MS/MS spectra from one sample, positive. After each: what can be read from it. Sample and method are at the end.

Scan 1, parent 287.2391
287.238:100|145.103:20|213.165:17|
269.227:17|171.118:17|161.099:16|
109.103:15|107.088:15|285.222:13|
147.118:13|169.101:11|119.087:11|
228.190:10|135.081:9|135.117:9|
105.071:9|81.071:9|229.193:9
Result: Ion formula C20H31O+; adduct and structure open. Confidence 0.96. Observed at 8.6 min.
Peak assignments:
- m/z 81.071 C6H9+
- m/z 105.071 C8H9+
- m/z 109.103 C8H13+
- m/z 119.087 C9H11+
- m/z 135.081 C9H11O+
- m/z 135.117 C10H15+
- m/z 147.118 C11H15+
- m/z 171.118 C13H15+
- m/z 213.165 C16H21+ (loss of C4H10O)
- m/z 229.193 C17H25+ (loss of C3H6O)
- m/z 269.227 C20H29+ (loss of H2O)
- m/z 287.238 C20H31O+ (precursor)

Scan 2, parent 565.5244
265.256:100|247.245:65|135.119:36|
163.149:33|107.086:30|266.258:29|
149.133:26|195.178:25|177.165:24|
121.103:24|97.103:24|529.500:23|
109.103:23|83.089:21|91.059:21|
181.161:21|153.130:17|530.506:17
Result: Tentative composition C36H69O4+. Class: Fatty Acyls. Confidence 0.82. Observed at 8.7 min.
Peak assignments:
- m/z 107.086 C8H11+
- m/z 109.103 C8H13+
- m/z 121.103 C9H13+
- m/z 135.119 C10H15+
- m/z 149.133 C11H17+
- m/z 163.149 C12H19+
- m/z 177.165 C13H21+
- m/z 181.161 C12H21O+
- m/z 247.245 C18H31+
- m/z 265.256 C18H33O+
- m/z 529.500 C36H65O2+ (loss of 2 H2O)

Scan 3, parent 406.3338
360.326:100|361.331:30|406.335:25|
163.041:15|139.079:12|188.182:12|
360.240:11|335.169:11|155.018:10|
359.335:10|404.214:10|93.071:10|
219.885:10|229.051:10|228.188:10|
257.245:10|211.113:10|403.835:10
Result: Tentative composition C25H44NO3+. Confidence 0.60. Observed at 8.7 min.
Peak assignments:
- m/z 93.071 C7H9+
- m/z 211.113 C15H15O+
- m/z 257.245 C16H33O2+
- m/z 360.326 C24H42NO+ (loss of CH2O2)
- m/z 406.335 C25H44NO3+ (precursor)

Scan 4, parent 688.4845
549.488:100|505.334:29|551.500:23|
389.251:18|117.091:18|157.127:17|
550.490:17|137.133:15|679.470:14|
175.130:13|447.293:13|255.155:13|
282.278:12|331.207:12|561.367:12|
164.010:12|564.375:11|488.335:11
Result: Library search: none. Formula: undetermined. Observed at 9.0 min.

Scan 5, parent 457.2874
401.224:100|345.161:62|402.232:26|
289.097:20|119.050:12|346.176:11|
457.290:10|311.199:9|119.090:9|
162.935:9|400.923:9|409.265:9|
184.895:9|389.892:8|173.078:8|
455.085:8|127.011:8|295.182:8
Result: Tentative composition C28H42O3P+. Another ion of the same compound would help confirm this. Confidence 0.64. Observed at 9.0 min.
Peak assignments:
- m/z 289.097 C16H18O3P+
- m/z 345.161 C20H26O3P+
- m/z 401.224 C24H34O3P+ (loss of C4H8)
- m/z 457.290 C28H42O3P+ (precursor)

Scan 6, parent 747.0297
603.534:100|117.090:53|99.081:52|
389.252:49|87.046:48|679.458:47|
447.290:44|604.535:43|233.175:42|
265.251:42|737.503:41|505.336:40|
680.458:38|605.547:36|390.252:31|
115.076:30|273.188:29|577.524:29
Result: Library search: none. Formula: undetermined. By mass alone: 87.046 C4H7O2+. Observed at 9.4 min.

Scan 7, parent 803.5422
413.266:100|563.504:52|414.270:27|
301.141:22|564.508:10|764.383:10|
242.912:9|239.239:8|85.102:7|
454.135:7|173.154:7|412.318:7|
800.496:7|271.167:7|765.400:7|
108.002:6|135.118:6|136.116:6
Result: Tentative composition C48H76NaO8+. Confidence 0.84. Observed at 9.5 min.
Peak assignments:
- m/z 85.102 C6H13+
- m/z 135.118 C10H15+
- m/z 173.154 C10H21O2+
- m/z 239.239 C16H31O+

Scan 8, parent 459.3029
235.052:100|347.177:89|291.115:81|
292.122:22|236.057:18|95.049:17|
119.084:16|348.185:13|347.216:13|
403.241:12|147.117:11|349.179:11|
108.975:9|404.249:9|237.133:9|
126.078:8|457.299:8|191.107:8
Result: C28H44O3P+; most likely C28H43O3P as [M+H]+. No structure assigned. Class: Benzene and substituted derivatives. Confidence 0.85. Observed at 9.6 min.
Possible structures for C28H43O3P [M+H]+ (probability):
- bis(2,4-ditert-butylphenyl) hydrogen phosphite, CC(C)(C)c1ccc(OP(O)Oc2ccc(C(C)(C)C)cc2C(C)(C)C)c(C(C)(C)C)c1, p=49%
- bis(3,5-ditert-butylphenyl) hydrogen phosphite, CC(C)(C)c1cc(OP(O)Oc2cc(C(C)(C)C)cc(C(C)(C)C)c2)cc(C(C)(C)C)c1, p=3%
- bis(3,4-ditert-butylphenyl) hydrogen phosphite, CC(C)(C)c1ccc(OP(O)Oc2ccc(C(C)(C)C)c(C(C)(C)C)c2)cc1C(C)(C)C, p=3%
- none of these, p=45%
Peak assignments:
- m/z 119.084 C9H11+
- m/z 147.117 C11H15+
- m/z 291.115 C16H20O3P+
- m/z 347.177 C20H28O3P+
- m/z 403.241 C24H36O3P+ (loss of C4H8)

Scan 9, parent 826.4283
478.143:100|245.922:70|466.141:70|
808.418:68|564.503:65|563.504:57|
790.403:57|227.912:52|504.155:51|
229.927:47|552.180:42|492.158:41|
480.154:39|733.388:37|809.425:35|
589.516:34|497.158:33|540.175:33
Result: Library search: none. Formula: undetermined. Mass differences fit H2O to 808.418, 2 H2O to 790.403. Observed at 9.8 min.

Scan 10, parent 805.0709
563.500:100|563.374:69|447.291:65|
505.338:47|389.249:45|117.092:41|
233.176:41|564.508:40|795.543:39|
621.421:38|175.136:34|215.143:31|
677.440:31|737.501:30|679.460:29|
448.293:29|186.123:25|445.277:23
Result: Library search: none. Formula: undetermined. Observed at 9.9 min.

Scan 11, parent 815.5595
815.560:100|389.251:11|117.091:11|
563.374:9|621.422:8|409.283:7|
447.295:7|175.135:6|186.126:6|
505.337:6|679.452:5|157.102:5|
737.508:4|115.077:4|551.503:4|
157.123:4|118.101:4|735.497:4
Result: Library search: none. Formula: undetermined. Mass differences fit C6H6 to 737.508. Observed at 9.9 min.

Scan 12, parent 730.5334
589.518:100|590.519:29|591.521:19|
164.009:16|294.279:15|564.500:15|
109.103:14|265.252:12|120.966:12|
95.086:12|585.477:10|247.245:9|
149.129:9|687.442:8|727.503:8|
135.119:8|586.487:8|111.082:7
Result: C40H77NO8P+; most likely C40H76NO8P as [M+H]+. No structure assigned. Class: Glycerophospholipids. Confidence 0.82. Observed at 10.5 min.
Peak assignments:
- m/z 95.086 C7H11+
- m/z 109.103 C8H13+
- m/z 111.082 C7H11O+
- m/z 135.119 C10H15+
- m/z 164.009 C4H7NO4P+
- m/z 265.252 C18H33O+
- m/z 294.279 C19H36NO+
- m/z 564.500 C35H66NO4+
- m/z 586.487 C37H64NO4+
- m/z 589.518 C38H69O4+

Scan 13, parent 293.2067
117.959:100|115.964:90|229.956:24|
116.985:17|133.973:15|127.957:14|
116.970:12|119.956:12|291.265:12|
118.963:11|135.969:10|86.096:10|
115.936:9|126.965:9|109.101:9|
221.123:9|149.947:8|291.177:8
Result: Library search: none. Formula: undetermined. By mass alone: 86.096 C5H12N+. Observed at 11.3 min.

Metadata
Source given for the study: environmental samples
Acquired on: maXis
Study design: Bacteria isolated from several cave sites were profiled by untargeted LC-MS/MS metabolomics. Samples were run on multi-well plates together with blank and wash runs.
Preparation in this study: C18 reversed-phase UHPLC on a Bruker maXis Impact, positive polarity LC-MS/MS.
Material: bacterial isolate
Setting: cave
Title: Cave Bacteria Metabolic Profiling
